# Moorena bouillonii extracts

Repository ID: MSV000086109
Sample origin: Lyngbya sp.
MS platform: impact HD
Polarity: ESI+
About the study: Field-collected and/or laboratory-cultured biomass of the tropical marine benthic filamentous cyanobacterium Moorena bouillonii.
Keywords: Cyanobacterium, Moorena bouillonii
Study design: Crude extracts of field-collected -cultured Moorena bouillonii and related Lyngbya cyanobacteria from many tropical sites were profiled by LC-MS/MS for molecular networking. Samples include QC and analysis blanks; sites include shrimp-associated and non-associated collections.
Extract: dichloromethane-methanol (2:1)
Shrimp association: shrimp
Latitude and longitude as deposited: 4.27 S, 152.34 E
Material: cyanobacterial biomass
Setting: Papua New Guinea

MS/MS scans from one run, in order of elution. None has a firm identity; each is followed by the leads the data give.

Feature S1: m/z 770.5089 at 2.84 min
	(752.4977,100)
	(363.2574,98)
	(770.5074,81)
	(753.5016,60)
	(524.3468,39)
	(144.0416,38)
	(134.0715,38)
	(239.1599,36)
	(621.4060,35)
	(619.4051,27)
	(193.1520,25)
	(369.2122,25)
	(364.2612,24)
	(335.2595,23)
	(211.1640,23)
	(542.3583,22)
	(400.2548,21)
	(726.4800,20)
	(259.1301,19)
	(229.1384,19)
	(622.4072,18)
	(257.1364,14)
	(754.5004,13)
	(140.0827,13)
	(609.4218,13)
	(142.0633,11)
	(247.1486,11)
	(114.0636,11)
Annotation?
Precursor loses H2O to 752.4977. Fragments with one fitting formula: 134.0715 C7H8N3+.

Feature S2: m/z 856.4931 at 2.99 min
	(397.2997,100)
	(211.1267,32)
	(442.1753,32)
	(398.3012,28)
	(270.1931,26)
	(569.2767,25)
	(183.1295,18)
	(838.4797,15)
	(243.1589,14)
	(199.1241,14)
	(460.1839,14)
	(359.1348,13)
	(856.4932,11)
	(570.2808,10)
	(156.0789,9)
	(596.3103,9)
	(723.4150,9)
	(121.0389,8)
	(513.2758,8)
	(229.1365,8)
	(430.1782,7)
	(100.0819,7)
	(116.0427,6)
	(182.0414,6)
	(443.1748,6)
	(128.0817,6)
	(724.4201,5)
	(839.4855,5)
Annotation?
Precursor loses H2O to 838.4797. Fragments with one fitting formula: 128.0817 C5H10N3O+.

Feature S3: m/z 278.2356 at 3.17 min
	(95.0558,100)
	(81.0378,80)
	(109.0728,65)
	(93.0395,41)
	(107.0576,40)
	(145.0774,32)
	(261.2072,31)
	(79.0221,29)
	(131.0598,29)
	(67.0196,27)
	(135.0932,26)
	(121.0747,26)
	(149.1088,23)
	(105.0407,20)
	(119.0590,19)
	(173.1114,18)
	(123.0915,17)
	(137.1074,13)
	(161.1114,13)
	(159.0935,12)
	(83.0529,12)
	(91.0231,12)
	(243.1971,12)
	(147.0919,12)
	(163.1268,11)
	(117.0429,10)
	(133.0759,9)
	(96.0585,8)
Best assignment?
Precursor loses H2O + NH3 to 243.1971. Fragments with one fitting formula: 147.0919 C9H11N2+, 137.1074 C8H13N2+, 133.0759 C8H9N2+, 123.0915 C7H11N2+.

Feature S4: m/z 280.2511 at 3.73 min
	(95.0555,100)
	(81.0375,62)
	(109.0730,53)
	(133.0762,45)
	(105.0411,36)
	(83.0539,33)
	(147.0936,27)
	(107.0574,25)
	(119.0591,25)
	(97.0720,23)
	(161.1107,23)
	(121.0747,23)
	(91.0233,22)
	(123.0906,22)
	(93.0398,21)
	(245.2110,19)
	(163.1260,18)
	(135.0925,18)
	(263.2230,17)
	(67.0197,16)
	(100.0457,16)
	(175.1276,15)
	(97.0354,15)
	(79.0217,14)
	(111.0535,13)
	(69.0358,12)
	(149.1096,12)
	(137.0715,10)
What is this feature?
Precursor loses NH3 to 263.2230.

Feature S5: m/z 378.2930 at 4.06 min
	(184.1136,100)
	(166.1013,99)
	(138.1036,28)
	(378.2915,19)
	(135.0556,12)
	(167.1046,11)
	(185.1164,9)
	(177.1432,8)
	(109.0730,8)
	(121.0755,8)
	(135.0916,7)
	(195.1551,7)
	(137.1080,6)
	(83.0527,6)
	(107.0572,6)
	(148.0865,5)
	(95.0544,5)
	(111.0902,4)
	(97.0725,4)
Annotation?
Fragments with one fitting formula: 148.0865 C8H10N3+, 135.0916 C8H11N2+, 121.0755 C7H9N2+.

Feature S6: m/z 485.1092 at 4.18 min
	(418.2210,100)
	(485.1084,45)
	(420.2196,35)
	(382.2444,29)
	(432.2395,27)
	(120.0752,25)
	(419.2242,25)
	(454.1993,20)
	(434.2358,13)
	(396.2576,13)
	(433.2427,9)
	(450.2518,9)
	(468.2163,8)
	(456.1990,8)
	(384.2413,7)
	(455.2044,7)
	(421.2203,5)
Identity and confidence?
Reads as siloxane background ion. A better scan would help confirm this. Confidence 0.93.

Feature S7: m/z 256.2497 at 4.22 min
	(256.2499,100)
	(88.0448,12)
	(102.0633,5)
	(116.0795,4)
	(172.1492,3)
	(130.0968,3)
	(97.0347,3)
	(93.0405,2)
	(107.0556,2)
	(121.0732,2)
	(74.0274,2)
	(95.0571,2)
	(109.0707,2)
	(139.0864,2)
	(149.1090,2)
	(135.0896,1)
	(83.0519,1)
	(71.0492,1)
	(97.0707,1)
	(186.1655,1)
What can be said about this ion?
Unassigned.

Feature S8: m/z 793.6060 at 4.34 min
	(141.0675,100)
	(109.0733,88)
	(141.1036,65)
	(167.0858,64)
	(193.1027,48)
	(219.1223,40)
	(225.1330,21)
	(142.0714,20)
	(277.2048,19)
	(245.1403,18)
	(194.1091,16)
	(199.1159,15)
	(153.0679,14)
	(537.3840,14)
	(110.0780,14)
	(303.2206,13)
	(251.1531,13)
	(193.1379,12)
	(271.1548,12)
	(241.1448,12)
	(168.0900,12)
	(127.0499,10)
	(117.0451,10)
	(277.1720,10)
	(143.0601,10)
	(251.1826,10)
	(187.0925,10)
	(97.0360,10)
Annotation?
Fragments with one fitting formula: 143.0601 C9H7N2+, 127.0499 C5H7N2O2+, 117.0451 C7H5N2+.

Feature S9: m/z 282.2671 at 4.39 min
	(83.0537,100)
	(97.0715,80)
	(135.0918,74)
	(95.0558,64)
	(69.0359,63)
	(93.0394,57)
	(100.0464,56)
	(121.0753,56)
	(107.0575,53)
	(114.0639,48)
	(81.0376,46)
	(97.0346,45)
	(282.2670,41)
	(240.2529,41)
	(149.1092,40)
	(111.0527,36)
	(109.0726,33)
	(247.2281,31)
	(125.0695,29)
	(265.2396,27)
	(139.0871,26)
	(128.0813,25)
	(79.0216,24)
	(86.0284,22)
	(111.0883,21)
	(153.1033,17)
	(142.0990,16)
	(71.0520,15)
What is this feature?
Precursor loses NH3 to 265.2396.

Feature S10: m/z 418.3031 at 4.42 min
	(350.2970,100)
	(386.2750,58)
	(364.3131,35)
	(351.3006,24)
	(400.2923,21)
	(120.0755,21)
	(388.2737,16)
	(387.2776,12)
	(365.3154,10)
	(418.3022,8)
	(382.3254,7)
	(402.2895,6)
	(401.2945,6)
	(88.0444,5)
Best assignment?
Precursor loses H2O to 400.2923, CH4O to 386.2750.

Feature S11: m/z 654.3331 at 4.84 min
	(581.2418,100) (C29H43O8P2+ (loss of C4H11N))
	(637.3052,65) (C33H51O8P2+ (loss of NH3))
	(582.2451,35)
	(525.1768,26)
	(638.3088,26)
	(393.0804,16)
	(337.0146,11)
	(526.1853,6)
	(583.2469,5)
	(639.3097,5)
Identity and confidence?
Best ion formula, uncertain: C33H54NO8P2+. The call may need more than this one scan. Confidence 0.66.
Possible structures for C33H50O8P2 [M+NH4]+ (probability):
CC(C)(C)c1ccc(OP2(=O)OCC3(CO2)COP(=O)(Oc2ccc(C(C)(C)C)cc2C(C)(C)C)OC3)c(C(C)(C)C)c1, p=34%
other, p=66%

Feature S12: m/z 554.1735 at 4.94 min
	(355.0616,100)
	(223.0473,70)
	(299.0501,67)
	(225.0270,58)
	(284.9976,53)
	(356.0623,36)
	(224.0479,21)
	(357.0604,21)
	(300.0515,19)
	(266.9853,18)
	(371.0929,17)
	(281.0390,16)
	(285.9985,12)
	(226.0271,10)
	(301.0474,10)
	(73.0136,9)
	(359.0196,9)
	(207.0134,8)
	(286.9961,6)
	(303.0072,6)
	(167.0335,5)
	(373.0844,5)
	(372.0938,5)
	(297.0709,5)
	(227.0243,5)
	(282.0390,4) (C10H9ClN5O3+)
Which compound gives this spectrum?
Best ion formula, uncertain: C26H29ClN7O3S+. This ion alone may not settle the call. Confidence 0.56.

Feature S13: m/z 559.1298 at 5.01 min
	(559.1291,100) (C26H25ClN6NaO3S+ precursor)
	(357.0599,9)
	(225.0421,6)
	(223.0479,5)
	(301.0494,5)
	(286.9955,4)
	(358.0591,4)
	(299.0503,4)
	(224.0483,3)
	(356.0627,3) (C18H15ClN3OS+)
	(227.0250,3)
	(284.9973,3)
	(355.0613,3)
	(300.0517,3)
	(285.9978,2) (C9H4ClN6NaO2+•)
	(283.0365,2)
	(226.0282,2)
	(73.0134,1)
	(373.0935,1)
	(302.0477,1)
	(268.9820,1)
	(207.0157,1)
	(266.9846,1)
	(287.9982,1)
	(359.0602,1)
	(303.0443,1)
	(371.0974,1)
	(372.0944,1)
Annotation?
Best ion formula, uncertain: C26H25ClN6NaO3S+. A better scan would help confirm this. Confidence 0.74.
Possible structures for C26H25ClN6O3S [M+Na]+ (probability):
N#CCCN(C1CCCC1)S(=O)(=O)c1ccc(Nc2ncc3c(n2)-c2ccc(Cl)cc2NC(=O)C3)cc1, p=8%
[C-]#[N+]CCN(C1CCCC1)S(=O)(=O)c1ccc(Nc2ncc3c(n2)-c2ccc(Cl)cc2NC(=O)C3)cc1, p=3%
other, p=89%

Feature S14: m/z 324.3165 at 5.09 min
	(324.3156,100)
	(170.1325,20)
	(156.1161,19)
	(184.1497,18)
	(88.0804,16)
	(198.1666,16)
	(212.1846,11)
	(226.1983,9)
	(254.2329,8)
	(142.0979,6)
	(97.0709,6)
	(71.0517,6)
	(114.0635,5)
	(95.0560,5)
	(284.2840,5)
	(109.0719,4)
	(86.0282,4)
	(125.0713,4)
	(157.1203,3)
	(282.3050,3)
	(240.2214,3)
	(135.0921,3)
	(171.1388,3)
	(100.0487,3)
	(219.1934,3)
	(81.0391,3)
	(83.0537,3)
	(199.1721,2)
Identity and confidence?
Precursor loses C2H2O to 282.3050.

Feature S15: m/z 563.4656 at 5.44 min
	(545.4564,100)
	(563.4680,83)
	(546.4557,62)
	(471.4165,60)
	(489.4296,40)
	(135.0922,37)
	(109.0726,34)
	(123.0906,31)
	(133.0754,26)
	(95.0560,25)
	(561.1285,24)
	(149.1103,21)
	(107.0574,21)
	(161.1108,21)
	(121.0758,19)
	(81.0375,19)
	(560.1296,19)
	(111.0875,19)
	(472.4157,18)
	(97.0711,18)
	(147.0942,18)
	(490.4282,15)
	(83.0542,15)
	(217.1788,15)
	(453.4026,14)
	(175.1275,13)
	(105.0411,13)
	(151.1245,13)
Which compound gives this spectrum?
Fragments with one fitting formula: 135.0922 C8H11N2+, 133.0754 C8H9N2+, 121.0758 C7H9N2+.
